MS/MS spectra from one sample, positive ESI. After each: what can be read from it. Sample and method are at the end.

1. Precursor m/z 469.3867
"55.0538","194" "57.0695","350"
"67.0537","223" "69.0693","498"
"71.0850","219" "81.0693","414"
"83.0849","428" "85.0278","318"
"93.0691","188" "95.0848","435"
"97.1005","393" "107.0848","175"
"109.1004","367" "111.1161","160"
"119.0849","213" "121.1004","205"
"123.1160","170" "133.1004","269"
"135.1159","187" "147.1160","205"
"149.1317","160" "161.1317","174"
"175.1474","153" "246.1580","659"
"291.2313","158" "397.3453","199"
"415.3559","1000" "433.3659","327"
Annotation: Low-mass fragments fit 109.1004 C8H13+, 97.1005 C7H13+, 95.0848 C7H11+, 85.0278 C4H5O2+, 83.0849 C6H11+, 81.0693 C6H9+, 69.0693 C5H9+, 57.0695 C4H9+. Eluted at 14.0 min.

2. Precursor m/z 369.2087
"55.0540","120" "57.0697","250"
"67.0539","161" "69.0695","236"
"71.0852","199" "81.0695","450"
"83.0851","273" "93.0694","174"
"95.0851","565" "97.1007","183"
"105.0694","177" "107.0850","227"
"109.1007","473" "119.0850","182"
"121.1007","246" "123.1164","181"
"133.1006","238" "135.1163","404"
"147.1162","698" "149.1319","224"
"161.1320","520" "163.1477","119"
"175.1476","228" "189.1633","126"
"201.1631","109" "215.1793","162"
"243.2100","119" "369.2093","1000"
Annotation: Low-mass fragments fit 147.1162 C11H15+, 135.1163 C10H15+, 121.1007 C9H13+, 109.1007 C8H13+, 95.0851 C7H11+, 83.0851 C6H11+, 81.0695 C6H9+, 57.0697 C4H9+. Eluted at 14.0 min.

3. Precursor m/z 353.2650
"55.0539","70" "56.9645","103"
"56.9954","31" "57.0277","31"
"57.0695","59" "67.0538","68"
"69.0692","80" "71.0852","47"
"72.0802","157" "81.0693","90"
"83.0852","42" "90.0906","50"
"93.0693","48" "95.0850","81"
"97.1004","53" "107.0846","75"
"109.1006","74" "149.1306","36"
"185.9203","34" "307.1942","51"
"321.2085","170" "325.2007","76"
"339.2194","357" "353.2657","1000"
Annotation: Ion formula probably C19H38NaO4+. Eluted at 14.0 min.

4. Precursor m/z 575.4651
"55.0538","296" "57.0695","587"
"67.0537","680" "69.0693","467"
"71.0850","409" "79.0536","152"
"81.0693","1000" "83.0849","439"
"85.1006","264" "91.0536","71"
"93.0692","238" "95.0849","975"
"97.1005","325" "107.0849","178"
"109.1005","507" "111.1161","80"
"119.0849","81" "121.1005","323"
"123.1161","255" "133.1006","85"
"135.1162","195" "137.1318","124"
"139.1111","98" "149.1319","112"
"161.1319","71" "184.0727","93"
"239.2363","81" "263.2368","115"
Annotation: Ion formula probably C36H63O5+. Eluted at 14.0 min.

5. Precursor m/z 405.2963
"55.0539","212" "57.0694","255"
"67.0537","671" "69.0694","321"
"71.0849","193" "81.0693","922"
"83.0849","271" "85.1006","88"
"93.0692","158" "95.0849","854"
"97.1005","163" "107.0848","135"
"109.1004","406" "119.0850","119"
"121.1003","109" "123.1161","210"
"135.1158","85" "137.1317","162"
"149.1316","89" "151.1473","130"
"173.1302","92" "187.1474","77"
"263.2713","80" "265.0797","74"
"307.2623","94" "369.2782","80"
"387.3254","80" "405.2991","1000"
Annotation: Low-mass fragments fit 109.1004 C8H13+, 95.0849 C7H11+, 83.0849 C6H11+, 81.0693 C6H9+, 69.0694 C5H9+, 67.0537 C5H7+, 57.0694 C4H9+, 55.0539 C4H7+. Candidate ion formulas, none certain: C23H42NaO4+ (94% of fragment height). Eluted at 14.0 min.

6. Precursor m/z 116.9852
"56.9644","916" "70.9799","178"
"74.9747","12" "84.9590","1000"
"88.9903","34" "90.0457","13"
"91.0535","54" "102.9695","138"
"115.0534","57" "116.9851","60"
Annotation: Reads as inorganic or metal-containing ion. Eluted at 14.0 min.

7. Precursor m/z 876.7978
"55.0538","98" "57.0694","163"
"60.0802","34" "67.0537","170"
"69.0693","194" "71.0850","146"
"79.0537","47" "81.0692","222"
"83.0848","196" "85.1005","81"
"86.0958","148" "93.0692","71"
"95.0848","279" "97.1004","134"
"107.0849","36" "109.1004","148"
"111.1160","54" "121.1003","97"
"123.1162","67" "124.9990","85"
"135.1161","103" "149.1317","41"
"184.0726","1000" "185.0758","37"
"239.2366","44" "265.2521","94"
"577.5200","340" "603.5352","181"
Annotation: Low-mass fragments fit 109.1004 C8H13+, 95.0848 C7H11+, 86.0958 C5H12N+, 83.0848 C6H11+, 81.0692 C6H9+, 69.0693 C5H9+, 67.0537 C5H7+, 57.0694 C4H9+. Eluted at 14.0 min.

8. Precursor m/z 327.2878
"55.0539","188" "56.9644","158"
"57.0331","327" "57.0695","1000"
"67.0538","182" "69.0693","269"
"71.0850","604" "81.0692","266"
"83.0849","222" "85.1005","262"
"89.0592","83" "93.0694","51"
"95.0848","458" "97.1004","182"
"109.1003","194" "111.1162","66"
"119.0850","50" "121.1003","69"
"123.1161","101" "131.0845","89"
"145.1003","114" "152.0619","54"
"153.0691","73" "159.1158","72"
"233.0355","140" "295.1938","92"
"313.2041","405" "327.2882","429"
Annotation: Tentatively the lipid MG 17:0 (C20H40O4, [M+H-H2O]+). Eluted at 14.0 min.

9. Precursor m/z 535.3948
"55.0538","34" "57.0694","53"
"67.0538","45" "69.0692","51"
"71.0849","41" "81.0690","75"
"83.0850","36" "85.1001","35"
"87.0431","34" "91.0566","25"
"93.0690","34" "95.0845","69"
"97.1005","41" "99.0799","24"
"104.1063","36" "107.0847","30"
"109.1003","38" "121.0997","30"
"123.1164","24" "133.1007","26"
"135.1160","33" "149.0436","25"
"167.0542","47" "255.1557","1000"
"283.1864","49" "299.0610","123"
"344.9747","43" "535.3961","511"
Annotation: Low-mass fragments fit 95.0845 C7H11+, 81.0690 C6H9+, 69.0692 C5H9+, 57.0694 C4H9+. Candidate ion formulas, none certain: C30H56NaO6+ (85% of fragment height). Eluted at 14.0 min.

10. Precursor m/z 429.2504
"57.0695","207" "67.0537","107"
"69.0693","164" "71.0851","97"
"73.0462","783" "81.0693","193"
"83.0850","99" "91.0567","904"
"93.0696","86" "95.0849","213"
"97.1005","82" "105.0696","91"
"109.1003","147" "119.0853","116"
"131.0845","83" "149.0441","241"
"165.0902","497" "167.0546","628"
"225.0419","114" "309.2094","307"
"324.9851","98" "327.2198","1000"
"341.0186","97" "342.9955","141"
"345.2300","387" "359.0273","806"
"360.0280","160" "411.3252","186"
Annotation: Reads as metal adduct ion. A better scan would help confirm this. Eluted at 14.0 min.

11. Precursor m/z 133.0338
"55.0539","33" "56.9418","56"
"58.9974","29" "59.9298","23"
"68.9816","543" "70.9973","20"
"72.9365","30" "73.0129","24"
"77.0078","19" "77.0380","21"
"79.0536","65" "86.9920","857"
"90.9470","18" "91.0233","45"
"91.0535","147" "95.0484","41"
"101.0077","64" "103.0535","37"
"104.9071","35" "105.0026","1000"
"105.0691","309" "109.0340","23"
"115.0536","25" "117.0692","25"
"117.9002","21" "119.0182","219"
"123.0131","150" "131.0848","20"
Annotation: Likely magnesium adduct ion: MgC3H9O4+. Eluted at 14.0 min.

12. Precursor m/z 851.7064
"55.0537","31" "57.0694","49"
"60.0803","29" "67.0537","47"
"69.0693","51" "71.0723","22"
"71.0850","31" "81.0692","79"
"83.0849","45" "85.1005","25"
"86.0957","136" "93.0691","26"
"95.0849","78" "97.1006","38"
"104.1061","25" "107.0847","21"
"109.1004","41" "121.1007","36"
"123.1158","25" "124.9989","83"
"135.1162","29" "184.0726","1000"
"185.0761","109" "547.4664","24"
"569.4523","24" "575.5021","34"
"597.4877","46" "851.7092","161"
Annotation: Low-mass fragments fit 95.0849 C7H11+, 86.0957 C5H12N+, 81.0692 C6H9+, 69.0693 C5H9+. Eluted at 14.0 min.

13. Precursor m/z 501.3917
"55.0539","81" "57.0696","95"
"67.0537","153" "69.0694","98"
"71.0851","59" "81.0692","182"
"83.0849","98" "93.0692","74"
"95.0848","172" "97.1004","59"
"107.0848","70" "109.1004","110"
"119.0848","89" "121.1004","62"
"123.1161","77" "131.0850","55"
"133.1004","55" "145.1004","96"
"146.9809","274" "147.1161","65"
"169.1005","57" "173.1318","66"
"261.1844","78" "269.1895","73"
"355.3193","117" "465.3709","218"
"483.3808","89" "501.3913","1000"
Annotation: Mass differences fit H2O to 483.3808. The ion is C32H53O4+. A better scan would help confirm this. Eluted at 14.0 min.

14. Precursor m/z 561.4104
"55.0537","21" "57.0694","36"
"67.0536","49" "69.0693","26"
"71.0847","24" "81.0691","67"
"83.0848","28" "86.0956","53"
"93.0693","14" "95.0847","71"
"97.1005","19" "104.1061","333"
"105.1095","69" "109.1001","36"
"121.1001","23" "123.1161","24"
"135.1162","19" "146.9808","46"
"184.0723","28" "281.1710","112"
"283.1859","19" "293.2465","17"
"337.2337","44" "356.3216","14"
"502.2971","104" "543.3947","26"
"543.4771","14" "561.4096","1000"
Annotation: Low-mass fragments fit 109.1001 C8H13+, 104.1061 C5H14NO+, 95.0847 C7H11+, 86.0956 C5H12N+, 83.0848 C6H11+, 81.0691 C6H9+, 67.0536 C5H7+, 57.0694 C4H9+. Often a marker: 104.1061 (choline); isomers are possible. Eluted at 14.0 min.

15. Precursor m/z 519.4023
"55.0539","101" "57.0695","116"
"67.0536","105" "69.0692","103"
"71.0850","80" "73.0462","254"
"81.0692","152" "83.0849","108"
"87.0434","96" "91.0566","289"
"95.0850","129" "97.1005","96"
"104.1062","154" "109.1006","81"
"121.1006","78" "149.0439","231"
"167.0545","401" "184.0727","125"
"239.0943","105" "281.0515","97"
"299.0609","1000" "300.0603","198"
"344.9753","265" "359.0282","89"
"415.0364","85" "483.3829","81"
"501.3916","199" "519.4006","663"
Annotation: Reads as siloxane background ion. A better scan would help confirm this. Eluted at 14.0 min.

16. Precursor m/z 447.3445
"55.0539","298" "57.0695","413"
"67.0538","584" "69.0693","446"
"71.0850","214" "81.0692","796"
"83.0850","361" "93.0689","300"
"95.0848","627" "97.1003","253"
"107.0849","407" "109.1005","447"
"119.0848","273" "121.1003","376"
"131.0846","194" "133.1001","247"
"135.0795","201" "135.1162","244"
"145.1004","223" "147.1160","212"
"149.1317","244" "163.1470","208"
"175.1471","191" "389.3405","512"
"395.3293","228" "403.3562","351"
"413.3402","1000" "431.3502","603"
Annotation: The ion is C28H47O4+. Eluted at 14.0 min.

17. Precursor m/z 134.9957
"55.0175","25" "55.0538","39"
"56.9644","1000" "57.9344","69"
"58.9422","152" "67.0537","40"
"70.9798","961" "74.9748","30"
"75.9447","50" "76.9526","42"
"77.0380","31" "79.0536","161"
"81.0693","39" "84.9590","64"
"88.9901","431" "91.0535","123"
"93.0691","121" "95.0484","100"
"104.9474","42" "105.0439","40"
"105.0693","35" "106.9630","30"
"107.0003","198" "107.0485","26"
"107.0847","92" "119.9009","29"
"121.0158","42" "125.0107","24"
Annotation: Likely calcium adduct ion: CaC2H7O4+. Eluted at 14.0 min.

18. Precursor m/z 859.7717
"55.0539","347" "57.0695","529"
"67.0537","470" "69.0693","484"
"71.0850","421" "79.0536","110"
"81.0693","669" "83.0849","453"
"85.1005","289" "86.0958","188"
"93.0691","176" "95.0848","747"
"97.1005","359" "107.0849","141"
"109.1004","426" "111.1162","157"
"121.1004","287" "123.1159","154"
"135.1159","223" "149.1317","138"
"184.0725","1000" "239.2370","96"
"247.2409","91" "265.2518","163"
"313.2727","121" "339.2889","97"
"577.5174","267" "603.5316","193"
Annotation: Low-mass fragments fit 109.1004 C8H13+, 95.0848 C7H11+, 83.0849 C6H11+, 81.0693 C6H9+, 71.0850 C5H11+, 69.0693 C5H9+, 67.0537 C5H7+, 57.0695 C4H9+. Eluted at 14.0 min.

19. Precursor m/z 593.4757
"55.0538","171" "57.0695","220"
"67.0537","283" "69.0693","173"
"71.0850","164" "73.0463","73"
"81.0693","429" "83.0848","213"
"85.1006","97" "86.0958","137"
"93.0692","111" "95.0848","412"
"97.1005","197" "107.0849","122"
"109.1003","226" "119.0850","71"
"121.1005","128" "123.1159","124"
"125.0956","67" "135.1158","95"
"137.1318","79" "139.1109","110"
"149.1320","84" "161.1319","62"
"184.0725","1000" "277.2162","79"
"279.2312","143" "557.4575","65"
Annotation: Low-mass fragments fit 109.1003 C8H13+, 97.1005 C7H13+, 95.0848 C7H11+, 83.0848 C6H11+, 81.0693 C6H9+, 69.0693 C5H9+, 67.0537 C5H7+, 57.0695 C4H9+. Eluted at 14.0 min.

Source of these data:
Organism or sample type: Homo sapiens
Acquired on: Orbitrap Fusion Lumos
Group: suite 1 material C
Material: plasma (NIST RM 8231 suite)
Method: C18 HSS T3, positive mode
Extract: cold ethanol protein precipitation
Data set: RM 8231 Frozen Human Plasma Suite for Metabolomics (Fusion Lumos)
